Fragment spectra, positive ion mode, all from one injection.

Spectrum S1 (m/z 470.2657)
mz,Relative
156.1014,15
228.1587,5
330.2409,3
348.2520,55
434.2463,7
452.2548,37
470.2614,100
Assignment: Neutral losses: H2O to 452.2548. Low-mass fragments fit 156.1014 C8H14NO2+. Formula candidates: C23H40N3O5S+ (score 0.17, explains 85%). Elutes at 5.4 min.

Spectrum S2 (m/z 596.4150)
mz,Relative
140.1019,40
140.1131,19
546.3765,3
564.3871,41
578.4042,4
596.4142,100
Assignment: Neutral losses: H2O to 578.4042, CH4O to 564.3871. Elutes at 5.4 min.

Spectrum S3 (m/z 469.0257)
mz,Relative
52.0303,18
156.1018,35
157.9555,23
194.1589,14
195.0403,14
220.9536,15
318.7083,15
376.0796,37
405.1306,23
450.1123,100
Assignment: Low-mass fragments fit 156.1018 C8H14NO2+. Elutes at 5.7 min.

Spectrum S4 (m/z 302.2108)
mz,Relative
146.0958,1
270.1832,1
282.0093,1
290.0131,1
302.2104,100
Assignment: Neutral losses: CH4O to 270.1832. Peaks explained: 270.1832 C18H24NO+, 146.0958 C10H12N+. C19H28NO2+; most likely C19H27NO2 as [M+H]+. No structure assigned. Elutes at 5.7 min.
Ranked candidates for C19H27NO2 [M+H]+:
  CCC1(CC)CC(CCN2CCc3ccccc3C2)OC1=O, p=0.26
  none of these, p=0.74

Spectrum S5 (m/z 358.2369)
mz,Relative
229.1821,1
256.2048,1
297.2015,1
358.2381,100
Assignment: C22H32NO3+; most likely C22H31NO3 as [M+H]+. No structure assigned. Elutes at 5.8 min.
Ranked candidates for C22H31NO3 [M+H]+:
  oxybutynin, CCN(CC)CC#CCOC(=O)C(O)(c1ccccc1)C1CCCCC1, p=0.30
  none of these, p=0.70

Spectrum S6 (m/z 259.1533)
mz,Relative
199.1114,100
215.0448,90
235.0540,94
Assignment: Best ion formula, uncertain: C13H23O5+. This ion alone may not settle the call. Elutes at 5.9 min.

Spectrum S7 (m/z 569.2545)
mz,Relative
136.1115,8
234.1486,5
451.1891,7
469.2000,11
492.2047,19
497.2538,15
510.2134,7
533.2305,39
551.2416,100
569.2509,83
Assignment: Neutral losses: H2O to 551.2416, 2 H2O to 533.2305. Low-mass fragments fit 136.1115 C9H14N+. Formula candidates: C36H33N4O3+ (score 0.10, explains 90%). Elutes at 6.0 min.

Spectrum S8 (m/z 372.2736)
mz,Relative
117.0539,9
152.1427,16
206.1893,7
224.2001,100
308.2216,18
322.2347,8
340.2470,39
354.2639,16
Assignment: Neutral losses: CH4O to 340.2470. Assigned ions: 340.2470 C19H34NO4+, 224.2001 C14H26NO+. C20H38NO5+; most likely C20H37NO5 as [M+H]+. No structure assigned. Elutes at 6.1 min.

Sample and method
Acquired on: LTQ Orbitrap Elite
Run type: standard
Method: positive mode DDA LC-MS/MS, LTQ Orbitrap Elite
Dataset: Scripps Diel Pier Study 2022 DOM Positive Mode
Tags: DOM, Non-targeted LC-MS/MS, marine, diel
Repository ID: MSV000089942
